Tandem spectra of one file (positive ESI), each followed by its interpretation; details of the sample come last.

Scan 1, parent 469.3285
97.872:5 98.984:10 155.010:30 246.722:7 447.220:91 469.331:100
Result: Tentative composition C28H46NaO4+. This ion alone may not settle the call. Retention time: 6.8 min.

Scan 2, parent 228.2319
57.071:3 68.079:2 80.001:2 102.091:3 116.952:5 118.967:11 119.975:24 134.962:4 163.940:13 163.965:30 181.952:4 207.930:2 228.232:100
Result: Likely inorganic or metal-containing ion. Retention time: 6.8 min.

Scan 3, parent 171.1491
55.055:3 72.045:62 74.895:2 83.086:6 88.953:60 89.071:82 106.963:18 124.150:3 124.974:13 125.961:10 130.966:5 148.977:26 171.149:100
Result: Ion C9H19N2O+, likely [M+H]+ of C9H18N2O; structure open. Retention time: 6.8 min.
Candidates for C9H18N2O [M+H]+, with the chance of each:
3-Cyclohexyl-1,1-dimethylurea, CN(C)C(=O)NC1CCCCC1 (0.31)
1-Cyclohexyl-3-ethylurea, CCNC(=O)NC1CCCCC1 (0.04)
none of these (0.65)
Peak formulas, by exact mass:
72.045 C3H6NO+ (C6H13N lost)
83.086 C6H11+ (C3H8N2O lost)
89.071 C3H9N2O+ (C6H10 lost)
171.149 C9H19N2O+ (precursor)

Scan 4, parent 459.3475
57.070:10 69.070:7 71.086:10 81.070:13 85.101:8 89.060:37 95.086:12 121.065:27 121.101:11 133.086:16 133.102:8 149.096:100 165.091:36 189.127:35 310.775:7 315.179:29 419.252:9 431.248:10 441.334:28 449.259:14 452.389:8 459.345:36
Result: Ion C29H47O4+, likely [M+H]+ of C29H46O4; structure open. A better scan would help confirm this. Retention time: 6.8 min.
Candidates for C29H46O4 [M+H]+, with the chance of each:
Cc1c(C)c2c(c(C=O)c1O)CCC(C)(C(=O)CCC(C)CCCC(C)CCCC(C)C)O2 (0.07)
CC(=CCCC(C)=CCCC(C)=CCCC(C)(O)CCc1c(C)c(O)c(C)c(C)c1O)CO (0.05)
CC(=CCCC(C)CCCC(C)CCCC1(C)CCc2c(C)c(O)c(C)c(C)c2O1)C(=O)O (in silico) (0.03)
none of these (0.85)
Peak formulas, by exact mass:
57.070 C4H9+
69.070 C5H9+
71.086 C5H11+
81.070 C6H9+
85.101 C6H13+
95.086 C7H11+
121.065 C8H9O+
121.101 C9H13+
133.102 C10H13+
149.096 C10H13O+
165.091 C10H13O2+
189.127 C13H17O+
441.334 C29H45O3+ (H2O lost)
459.345 C29H47O4+ (precursor)

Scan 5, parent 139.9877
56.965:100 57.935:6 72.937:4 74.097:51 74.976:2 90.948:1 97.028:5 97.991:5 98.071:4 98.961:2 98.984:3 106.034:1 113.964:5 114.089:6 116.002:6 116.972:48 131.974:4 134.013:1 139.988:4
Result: Likely inorganic or metal-containing ion. Retention time: 6.8 min.

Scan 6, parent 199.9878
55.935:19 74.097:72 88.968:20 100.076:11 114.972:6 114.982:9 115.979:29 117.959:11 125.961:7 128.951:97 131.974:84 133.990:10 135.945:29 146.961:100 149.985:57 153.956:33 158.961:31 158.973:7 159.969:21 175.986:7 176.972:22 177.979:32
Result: Likely inorganic or metal-containing ion. Retention time: 6.7 min.

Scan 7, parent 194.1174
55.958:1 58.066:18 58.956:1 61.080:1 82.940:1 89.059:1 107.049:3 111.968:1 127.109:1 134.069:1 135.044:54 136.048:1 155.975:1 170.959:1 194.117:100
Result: [M]+ of C11H16NO2; best candidate, uncertain: (4-carboxyphenyl)methyl-trimethylazanium, C[N+](C)(C)Cc1ccc(C(=O)O)cc1. Retention time: 6.8 min.
Candidates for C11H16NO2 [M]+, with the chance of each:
(4-carboxyphenyl)methyl-trimethylazanium, C[N+](C)(C)Cc1ccc(C(=O)O)cc1 (0.58)
(3-carboxyphenyl)methyl-trimethylazanium, C[N+](C)(C)Cc1cccc(C(=O)O)c1 (0.06)
none of these (0.36)
Peak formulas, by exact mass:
58.066 C3H8N+
107.049 C7H7O+ (C4H9NO lost)
135.044 C8H7O2+ (C3H9N lost)
194.117 C11H16NO2+ (precursor)

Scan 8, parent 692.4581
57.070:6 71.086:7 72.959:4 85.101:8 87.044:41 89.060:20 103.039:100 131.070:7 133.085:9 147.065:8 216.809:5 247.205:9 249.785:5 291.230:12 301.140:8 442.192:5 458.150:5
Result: [M+NH4]+ of C35H62O12; a weak lead is CCCCCCCCCc1ccc(OCCOCCOCCOCCOCCOCCOCCOCCOCCOCC(=O)O)cc1 or something close to it. Retention time: 6.7 min.
Candidates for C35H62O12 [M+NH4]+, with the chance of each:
CCCCCCCCCc1ccc(OCCOCCOCCOCCOCCOCCOCCOCCOCCOCC(=O)O)cc1 (0.42)
CCC(C)CCC(CC)c1ccc(OCCOCCOCCOCCOCCOCCOCCOCCOCCOCC(=O)O)cc1 (0.06)
none of these (0.52)
Peak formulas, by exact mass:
57.070 C4H9+
71.086 C5H11+
85.101 C6H13+
87.044 C4H7O2+
89.060 C4H9O2+
103.039 C4H7O3+
131.070 C6H11O3+
133.085 C6H13O3+
147.065 C6H11O4+
247.205 C17H27O+
442.192 C17H32NO12+

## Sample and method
Source: Rattus norvegicus
Acquired on: maXis
Method: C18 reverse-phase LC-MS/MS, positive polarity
Material: feces
Data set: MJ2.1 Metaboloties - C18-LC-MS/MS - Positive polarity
Tags: MJ2.1 metabolites
Repository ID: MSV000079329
